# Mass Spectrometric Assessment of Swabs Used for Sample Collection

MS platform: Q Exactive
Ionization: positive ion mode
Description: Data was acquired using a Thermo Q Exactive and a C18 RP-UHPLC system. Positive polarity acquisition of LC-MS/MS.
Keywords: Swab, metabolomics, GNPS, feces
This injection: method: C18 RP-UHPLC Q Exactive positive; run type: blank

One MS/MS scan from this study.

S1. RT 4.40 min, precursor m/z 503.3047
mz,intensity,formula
89.0599,999,C4H9O2+
133.0862,410,
73.0288,268,C3H5O2+
87.0443,162,C4H7O2+
80.0547,92,
102.0677,88,
177.1125,84,
81.0337,66,C5H5O+
83.0494,61,C5H7O+
317.1766,60,
124.0810,51,
79.0545,48,C6H7+
58.0419,46,
447.3466,44,
Call: [M+H]+ of C22H46O12; best candidate, uncertain: undecaethylene glycol, OCCOCCOCCOCCOCCOCCOCCOCCOCCOCCOCCO. This scan alone may not settle the call. Estimated probability 0.66.
Ranked candidates for C22H46O12 [M+H]+: undecaethylene glycol, OCCOCCOCCOCCOCCOCCOCCOCCOCCOCCOCCO 66%; none of these 34%
